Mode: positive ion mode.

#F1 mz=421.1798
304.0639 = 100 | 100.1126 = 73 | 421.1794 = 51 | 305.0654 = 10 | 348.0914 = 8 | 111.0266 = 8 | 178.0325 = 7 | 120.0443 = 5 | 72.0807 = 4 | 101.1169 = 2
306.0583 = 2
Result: Likely formula C21H28N2O5S ([M+H]+, ion C21H29N2O5S+). Likely class: Benzene and substituted derivatives. tR 351 s.
Peaks:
- 72.0807: C4H10N+
- 100.1126: C6H14N+
- 111.0266: C6H7S+
- 120.0443: C7H6NO+
- 178.0325: C9H8NOS+
- 304.0639: C15H14NO4S+ (C6H15NO lost)
- 348.0914: C17H18NO5S+ (C4H11N lost)
- 421.1794: C21H29N2O5S+ precursor

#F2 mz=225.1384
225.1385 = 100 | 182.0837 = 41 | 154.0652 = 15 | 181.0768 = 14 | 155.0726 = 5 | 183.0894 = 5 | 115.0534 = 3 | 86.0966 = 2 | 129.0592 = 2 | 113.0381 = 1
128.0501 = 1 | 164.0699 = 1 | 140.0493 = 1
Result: Tentatively 1-butyl-9H-pyrido[3,4-b]indole, CCCCc1nccc2c1[nH]c1ccccc12 or a related isomer (C15H16N2, [M+H]+). tR 352 s.
Peaks:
- 86.0966: C5H12N+ (C10H5N lost)
- 154.0652: C11H8N+ (C4H9N lost)
- 155.0726: C11H9N+•
- 181.0768: C12H9N2+ (C3H8 lost)
- 182.0837: C12H10N2+•
- 225.1385: C15H17N2+ precursor
Candidates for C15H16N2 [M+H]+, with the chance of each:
- 1-(2-methylpropyl)-9H-pyrido[3,4-b]indole, CC(C)Cc1nccc2c1[nH]c1ccccc12: 0.30
- 1-butyl-9H-pyrido[3,4-b]indole, CCCCc1nccc2c1[nH]c1ccccc12: 0.16
- Marinoquinoline B, CC(C)Cc1nc2ccccc2c2cc[nH]c12: 0.04
- other: 0.50

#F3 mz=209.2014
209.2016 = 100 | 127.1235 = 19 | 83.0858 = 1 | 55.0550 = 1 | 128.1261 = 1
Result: Likely formula C13H24N2 ([M+H]+, ion C13H25N2+). tR 352 s.
Peaks:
- 55.0550: C4H7+ (C9H18N2 lost)
- 83.0858: C6H11+ (C7H14N2 lost)
- 127.1235: C7H15N2+ (C6H10 lost)
- 209.2016: C13H25N2+ precursor

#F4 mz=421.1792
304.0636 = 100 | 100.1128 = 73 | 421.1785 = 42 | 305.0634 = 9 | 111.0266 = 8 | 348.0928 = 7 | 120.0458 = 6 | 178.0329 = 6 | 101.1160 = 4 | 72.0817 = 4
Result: Likely formula C21H28N2O5S ([M+H]+, ion C21H29N2O5S+). Likely class: Benzene and substituted derivatives. tR 352 s.
Peaks:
- 100.1128: C6H14N+
- 111.0266: C6H7S+
- 178.0329: C9H8NOS+
- 304.0636: C15H14NO4S+ (C6H15NO lost)
- 348.0928: C17H18NO5S+ (C4H11N lost)
- 421.1785: C21H29N2O5S+ precursor

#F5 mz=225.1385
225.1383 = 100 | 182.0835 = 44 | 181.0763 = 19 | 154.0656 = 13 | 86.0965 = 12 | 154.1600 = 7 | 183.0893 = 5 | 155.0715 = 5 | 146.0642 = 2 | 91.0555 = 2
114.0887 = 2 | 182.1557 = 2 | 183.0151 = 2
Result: Tentatively 1-butyl-9H-pyrido[3,4-b]indole, CCCCc1nccc2c1[nH]c1ccccc12 or a related isomer (C15H16N2, [M+H]+). tR 353 s.
Peaks:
- 86.0965: C5H12N+ (C10H5N lost)
- 91.0555: C7H7+ (C8H10N2 lost)
- 154.0656: C11H8N+ (C4H9N lost)
- 181.0763: C12H9N2+ (C3H8 lost)
- 182.0835: C12H10N2+•
- 225.1383: C15H17N2+ precursor
Candidates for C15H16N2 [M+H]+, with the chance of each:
- 1-(2-methylpropyl)-9H-pyrido[3,4-b]indole, CC(C)Cc1nccc2c1[nH]c1ccccc12: 0.30
- 1-butyl-9H-pyrido[3,4-b]indole, CCCCc1nccc2c1[nH]c1ccccc12: 0.16
- Marinoquinoline B, CC(C)Cc1nc2ccccc2c2cc[nH]c12: 0.04
- other: 0.50

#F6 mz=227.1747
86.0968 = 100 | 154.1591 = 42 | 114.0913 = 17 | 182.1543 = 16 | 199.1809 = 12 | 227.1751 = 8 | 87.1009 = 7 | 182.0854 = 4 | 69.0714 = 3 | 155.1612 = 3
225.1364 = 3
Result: Tentatively Cyclo(L-leucyl-leucyl), CC(C)CC1NC(=O)C(CC(C)C)NC1=O or a related isomer (C12H22N2O2, [M+H]+). Likely class: Carboxylic acids and derivatives. tR 353 s.
Peaks:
- 86.0968: C5H12N+ (C7H11NO2 lost)
- 114.0913: C6H12NO+ (C6H11NO lost)
- 154.1591: C10H20N+ (C2H3NO2 lost)
- 182.1543: C11H20NO+ (CH3NO lost)
- 199.1809: C11H23N2O+ (CO lost)
- 227.1751: C12H23N2O2+ precursor
Candidates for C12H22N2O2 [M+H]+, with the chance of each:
- Cyclo(L-leucyl-leucyl), CC(C)CC1NC(=O)C(CC(C)C)NC1=O: 0.51
- Cyclo-(Leu-Ile), CCC(C)C1N=C(O)C(CC(C)C)N=C1O: 0.04
- other: 0.45

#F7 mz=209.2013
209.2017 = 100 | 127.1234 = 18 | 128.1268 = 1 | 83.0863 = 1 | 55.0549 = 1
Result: Likely formula C13H24N2 ([M+H]+, ion C13H25N2+). tR 356 s.
Peaks:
- 55.0549: C4H7+ (C9H18N2 lost)
- 83.0863: C6H11+ (C7H14N2 lost)
- 127.1234: C7H15N2+ (C6H10 lost)
- 209.2017: C13H25N2+ precursor

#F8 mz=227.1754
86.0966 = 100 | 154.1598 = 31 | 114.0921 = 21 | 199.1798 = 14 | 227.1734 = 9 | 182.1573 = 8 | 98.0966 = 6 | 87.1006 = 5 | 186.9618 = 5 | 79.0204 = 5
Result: Tentatively Cyclo(L-leucyl-leucyl), CC(C)CC1NC(=O)C(CC(C)C)NC1=O or a related isomer (C12H22N2O2, [M+H]+). Likely class: Carboxylic acids and derivatives. tR 356 s.
Peaks:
- 86.0966: C5H12N+ (C7H11NO2 lost)
- 98.0966: C6H12N+ (C6H11NO2 lost)
- 114.0921: C6H12NO+ (C6H11NO lost)
- 154.1598: C10H20N+ (C2H3NO2 lost)
Candidates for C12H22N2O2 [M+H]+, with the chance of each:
- Cyclo(L-leucyl-leucyl), CC(C)CC1NC(=O)C(CC(C)C)NC1=O: 0.51
- Cyclo-(Leu-Ile), CCC(C)C1N=C(O)C(CC(C)C)N=C1O: 0.04
- other: 0.45

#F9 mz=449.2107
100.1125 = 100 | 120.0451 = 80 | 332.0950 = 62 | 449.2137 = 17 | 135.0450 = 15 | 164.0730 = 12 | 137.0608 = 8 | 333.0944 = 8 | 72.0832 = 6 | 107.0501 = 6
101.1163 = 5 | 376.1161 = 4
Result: Formula candidates: C26H30ClN4O+ (79% of fragment height). Fragments with one fitting formula: 137.0608 C8H9O2+, 107.0501 C7H7O+, 100.1125 C6H14N+. tR 356 s.

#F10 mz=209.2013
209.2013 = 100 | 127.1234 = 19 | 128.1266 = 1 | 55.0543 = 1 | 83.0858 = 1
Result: Likely formula C13H24N2 ([M+H]+, ion C13H25N2+). tR 357 s.
Peaks:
- 55.0543: C4H7+ (C9H18N2 lost)
- 127.1234: C7H15N2+ (C6H10 lost)
- 209.2013: C13H25N2+ precursor

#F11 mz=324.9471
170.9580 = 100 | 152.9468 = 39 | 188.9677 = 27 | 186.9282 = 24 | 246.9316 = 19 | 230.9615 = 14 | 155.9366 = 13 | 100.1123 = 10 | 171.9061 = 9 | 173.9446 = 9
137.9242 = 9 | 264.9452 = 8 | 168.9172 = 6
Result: Likely inorganic or metal-containing ion. tR 357 s.

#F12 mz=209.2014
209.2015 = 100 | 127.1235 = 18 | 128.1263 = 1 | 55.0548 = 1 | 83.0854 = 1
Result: Likely formula C13H24N2 ([M+H]+, ion C13H25N2+). tR 357 s.
Peaks:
- 55.0548: C4H7+ (C9H18N2 lost)
- 127.1235: C7H15N2+ (C6H10 lost)
- 209.2015: C13H25N2+ precursor

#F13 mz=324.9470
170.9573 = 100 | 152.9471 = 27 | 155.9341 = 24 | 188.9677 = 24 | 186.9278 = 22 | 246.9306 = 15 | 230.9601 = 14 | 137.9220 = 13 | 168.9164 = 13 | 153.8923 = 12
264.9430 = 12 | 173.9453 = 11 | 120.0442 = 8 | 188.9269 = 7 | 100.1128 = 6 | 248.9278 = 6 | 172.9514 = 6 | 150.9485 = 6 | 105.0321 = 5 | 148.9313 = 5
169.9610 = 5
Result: Likely inorganic or metal-containing ion. tR 358 s.

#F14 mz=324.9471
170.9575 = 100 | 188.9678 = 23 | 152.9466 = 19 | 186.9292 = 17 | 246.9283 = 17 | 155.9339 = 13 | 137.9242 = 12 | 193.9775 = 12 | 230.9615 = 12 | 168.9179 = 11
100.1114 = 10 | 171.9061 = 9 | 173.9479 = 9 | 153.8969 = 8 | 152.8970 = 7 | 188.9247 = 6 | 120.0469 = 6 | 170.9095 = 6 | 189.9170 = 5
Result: Likely inorganic or metal-containing ion. tR 359 s.

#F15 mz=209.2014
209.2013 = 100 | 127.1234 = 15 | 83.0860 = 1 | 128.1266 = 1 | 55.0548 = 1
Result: Likely formula C13H24N2 ([M+H]+, ion C13H25N2+). tR 359 s.
Peaks:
- 55.0548: C4H7+ (C9H18N2 lost)
- 83.0860: C6H11+ (C7H14N2 lost)
- 127.1234: C7H15N2+ (C6H10 lost)
- 209.2013: C13H25N2+ precursor

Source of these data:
Acquired on: ESI-qQTOF Impact II
Study design: Streptomyces sp. BRA-346 was grown in four culture media (A1, TSB, TSBY, ISP2) to compare secondary metabolite production. Ethyl acetate extracts were analysed by UPLC-MS/MS, with medium-only controls and DMSO blanks. A1 was grown in two independent batches (C3 and C5).
Sample metadata: method: positive mode UPLC-MS/MS; run type: medium control; medium: A1; extract: ethyl acetate crude extract
Data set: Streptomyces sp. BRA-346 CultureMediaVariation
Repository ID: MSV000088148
